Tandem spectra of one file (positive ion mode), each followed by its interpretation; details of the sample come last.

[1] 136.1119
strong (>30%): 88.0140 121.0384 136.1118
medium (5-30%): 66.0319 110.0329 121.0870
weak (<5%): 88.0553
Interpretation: Best ion formula, uncertain: C9H14N+. Some main peaks are unassigned, so the spectrum may be mixed. Observed at 648 s.

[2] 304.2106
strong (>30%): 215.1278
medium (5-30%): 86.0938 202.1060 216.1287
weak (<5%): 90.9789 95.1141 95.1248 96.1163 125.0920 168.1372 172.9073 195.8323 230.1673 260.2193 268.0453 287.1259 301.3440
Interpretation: Ranked ion formulas (unconfirmed): C15H30NO5+ (35% of fragment height). Observed at 641 s.

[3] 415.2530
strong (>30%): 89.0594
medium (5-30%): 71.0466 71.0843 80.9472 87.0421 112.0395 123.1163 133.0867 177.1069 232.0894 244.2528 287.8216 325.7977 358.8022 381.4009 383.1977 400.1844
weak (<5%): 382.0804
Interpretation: Likely Nonaethylene glycol, OCCOCCOCCOCCOCCOCCOCCOCCOCCO (C18H38O10, [M+H]+). Observed at 646 s.

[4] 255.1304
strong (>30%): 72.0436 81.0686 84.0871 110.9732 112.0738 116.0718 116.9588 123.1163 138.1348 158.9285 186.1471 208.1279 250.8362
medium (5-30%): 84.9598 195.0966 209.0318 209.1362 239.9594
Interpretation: Low-mass fragments fit 72.0436 C3H6NO+. Observed at 635 s.

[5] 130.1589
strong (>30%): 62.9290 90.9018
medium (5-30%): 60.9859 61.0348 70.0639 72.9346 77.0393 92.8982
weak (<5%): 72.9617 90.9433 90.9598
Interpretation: The ion is C8H20N+. Some main peaks are unassigned, so the spectrum may be mixed. Observed at 646 s.

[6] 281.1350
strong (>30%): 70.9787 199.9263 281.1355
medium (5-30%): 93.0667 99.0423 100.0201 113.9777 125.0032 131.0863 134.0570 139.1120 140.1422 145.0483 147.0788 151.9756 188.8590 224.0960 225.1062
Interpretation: Low-mass fragments fit 139.1120 C9H15O+, 131.0863 C10H11+. Observed at 635 s.

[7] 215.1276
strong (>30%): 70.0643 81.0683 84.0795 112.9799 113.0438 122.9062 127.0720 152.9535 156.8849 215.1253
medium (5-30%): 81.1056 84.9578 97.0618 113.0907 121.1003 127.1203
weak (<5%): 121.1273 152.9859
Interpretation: Low-mass fragments fit 121.1003 C9H13+, 70.0643 C4H8N+. Often a marker: 70.0643 (proline immonium); isomers are possible. Observed at 654 s.

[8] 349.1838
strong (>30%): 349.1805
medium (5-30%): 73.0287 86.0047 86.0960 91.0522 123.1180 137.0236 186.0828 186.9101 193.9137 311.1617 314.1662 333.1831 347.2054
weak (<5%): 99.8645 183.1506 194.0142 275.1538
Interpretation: Low-mass fragments fit 86.0960 C5H12N+, 73.0287 C3H5O2+. Often a marker: 86.0960 (leucine or isoleucine immonium); isomers are possible. Observed at 651 s.

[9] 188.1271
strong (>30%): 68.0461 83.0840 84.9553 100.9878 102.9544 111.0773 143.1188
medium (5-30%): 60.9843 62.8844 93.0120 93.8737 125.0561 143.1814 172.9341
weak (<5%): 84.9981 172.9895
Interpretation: The ion is C9H18NO3+. A better scan would help confirm this. Some main peaks are unassigned, so the spectrum may be mixed. Observed at 652 s.

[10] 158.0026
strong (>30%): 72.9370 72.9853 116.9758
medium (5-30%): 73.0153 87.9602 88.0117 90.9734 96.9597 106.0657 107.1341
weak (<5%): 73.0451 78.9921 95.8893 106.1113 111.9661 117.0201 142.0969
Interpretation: Likely inorganic or metal-containing ion. Observed at 649 s.

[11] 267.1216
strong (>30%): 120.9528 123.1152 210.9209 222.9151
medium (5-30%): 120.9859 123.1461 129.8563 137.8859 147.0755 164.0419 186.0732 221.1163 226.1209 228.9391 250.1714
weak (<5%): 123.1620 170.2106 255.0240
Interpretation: Mass differences fit CH2O2 to 221.1163. Low-mass fragments fit 147.0755 C5H11N2O3+. Observed at 632 s.

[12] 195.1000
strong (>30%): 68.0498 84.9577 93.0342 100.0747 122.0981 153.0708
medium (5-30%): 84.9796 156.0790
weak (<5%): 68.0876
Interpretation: No annotation. Observed at 633 s.

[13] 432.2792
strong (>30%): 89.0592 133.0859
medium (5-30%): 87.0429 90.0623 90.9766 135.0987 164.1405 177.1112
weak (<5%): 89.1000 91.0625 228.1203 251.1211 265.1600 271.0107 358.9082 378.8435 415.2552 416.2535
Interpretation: Best ion formula, uncertain: C18H42NO10+. Another ion of the same compound would help confirm this. Observed at 643 s.
Peak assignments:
m/z 89.0592 C4H9O2+
m/z 133.0859 C6H13O3+
m/z 177.1112 C8H17O4+
m/z 415.2552 C18H39O10+

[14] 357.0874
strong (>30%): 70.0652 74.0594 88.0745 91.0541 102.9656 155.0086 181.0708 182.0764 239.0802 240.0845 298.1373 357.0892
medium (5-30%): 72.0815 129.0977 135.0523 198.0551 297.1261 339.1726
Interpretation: [M+Na]+ of C16H18N2O4S; a weak lead is Penicillin G, CC1(C)SC2C(NC(=O)Cc3ccccc3)C(=O)N2C1C(=O)O or something close to it. A better scan would help confirm this. Observed at 633 s.
Peak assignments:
m/z 70.0652 C4H8N+
m/z 72.0815 C4H10N+
m/z 74.0594 C3H8NO+
m/z 91.0541 C7H7+
m/z 135.0523 C5H8N2NaO+
m/z 155.0086 C5H3N2O4+
m/z 239.0802 C14H11N2O2+
m/z 240.0845 C15H14NS+
m/z 357.0892 C16H18N2NaO4S+ (precursor)
Chance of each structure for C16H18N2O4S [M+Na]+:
Penicillin G, CC1(C)SC2C(NC(=O)Cc3ccccc3)C(=O)N2C1C(=O)O (0.57)
Cc1ccc(C(=O)NC2C(=O)N3C2SC(C)(C)C3C(=O)O)cc1 (0.06)
N-[4-[(4-ethoxyphenyl)sulfamoyl]phenyl]acetamide, CCOc1ccc(NS(=O)(=O)c2ccc(NC(C)=O)cc2)cc1 (0.03)
none of these (0.34)

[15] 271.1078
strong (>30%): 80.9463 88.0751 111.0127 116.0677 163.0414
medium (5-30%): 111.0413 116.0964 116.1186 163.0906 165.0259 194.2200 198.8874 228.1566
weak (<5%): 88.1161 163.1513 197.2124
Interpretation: Low-mass fragments fit 116.1186 C5H14N3+, 88.0751 C4H10NO+. Observed at 641 s.

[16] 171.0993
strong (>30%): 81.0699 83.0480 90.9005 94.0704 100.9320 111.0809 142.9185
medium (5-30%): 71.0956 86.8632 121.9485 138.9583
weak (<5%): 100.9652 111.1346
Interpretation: No annotation. Observed at 638 s.

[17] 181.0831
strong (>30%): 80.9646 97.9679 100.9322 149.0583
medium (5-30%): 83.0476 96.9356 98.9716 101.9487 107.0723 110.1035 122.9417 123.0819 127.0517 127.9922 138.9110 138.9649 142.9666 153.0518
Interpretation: Mass differences fit C2H4 to 153.0518, 3 H2O to 127.0517. Observed at 657 s.

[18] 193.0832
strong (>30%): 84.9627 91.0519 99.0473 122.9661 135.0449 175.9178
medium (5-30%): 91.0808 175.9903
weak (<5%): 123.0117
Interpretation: Best ion formula, uncertain: C9H14NaO3+. Another ion of the same compound would help confirm this. Some main peaks are unassigned, so the spectrum may be mixed. Observed at 643 s.

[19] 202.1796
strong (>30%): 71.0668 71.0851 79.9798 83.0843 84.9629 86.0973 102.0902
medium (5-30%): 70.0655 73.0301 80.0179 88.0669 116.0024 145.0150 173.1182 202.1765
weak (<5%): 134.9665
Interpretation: C11H24NO2+; most likely C11H23NO2 as [M+H]+. No structure assigned. Observed at 649 s.

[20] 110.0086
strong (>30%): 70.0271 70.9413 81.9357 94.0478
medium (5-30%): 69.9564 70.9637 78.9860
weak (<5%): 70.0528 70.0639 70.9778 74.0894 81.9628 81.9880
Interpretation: Likely inorganic or metal-containing ion. Observed at 646 s.

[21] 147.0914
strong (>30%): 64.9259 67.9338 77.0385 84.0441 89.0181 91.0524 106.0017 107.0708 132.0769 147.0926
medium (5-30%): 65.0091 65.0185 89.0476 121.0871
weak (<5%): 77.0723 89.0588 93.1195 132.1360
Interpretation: The ion is C9H11N2+. A better scan would help confirm this. Some main peaks are unassigned, so the spectrum may be mixed. Observed at 636 s.

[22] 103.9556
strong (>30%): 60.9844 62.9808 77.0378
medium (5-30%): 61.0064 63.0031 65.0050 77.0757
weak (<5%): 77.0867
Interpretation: Likely inorganic or metal-containing ion. Observed at 638 s.

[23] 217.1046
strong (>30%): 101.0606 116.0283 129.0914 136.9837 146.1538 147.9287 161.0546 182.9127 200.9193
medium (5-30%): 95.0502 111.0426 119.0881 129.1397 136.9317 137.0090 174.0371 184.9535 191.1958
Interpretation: Unknown. Observed at 644 s.

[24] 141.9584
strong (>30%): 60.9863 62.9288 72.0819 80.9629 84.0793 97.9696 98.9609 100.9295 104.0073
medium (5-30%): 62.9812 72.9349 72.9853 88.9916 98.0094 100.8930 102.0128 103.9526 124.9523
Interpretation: Likely inorganic or metal-containing ion. Observed at 654 s.

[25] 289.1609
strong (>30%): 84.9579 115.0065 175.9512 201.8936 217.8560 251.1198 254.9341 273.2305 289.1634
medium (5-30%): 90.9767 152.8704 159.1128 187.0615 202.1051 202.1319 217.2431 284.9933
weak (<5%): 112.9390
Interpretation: Not annotated. Observed at 638 s.

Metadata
Species: Homo sapiens
MS platform: 6540 Q-TOF LC/MS
Preparation in this study: Intracellular metabolites extracted with cold acetonitrile/water and methanol:ACN:water; HSS T3 C18 reversed-phase UPLC, Agilent 6540 Q-TOF, positive mode, data-dependent MS/MS.
This injection: material: MAIT cells (CD161+ TCR Va7.2+), intracellular extract; treatment: anti-CD3/CD28 antibodies; time: 16 h
Dataset: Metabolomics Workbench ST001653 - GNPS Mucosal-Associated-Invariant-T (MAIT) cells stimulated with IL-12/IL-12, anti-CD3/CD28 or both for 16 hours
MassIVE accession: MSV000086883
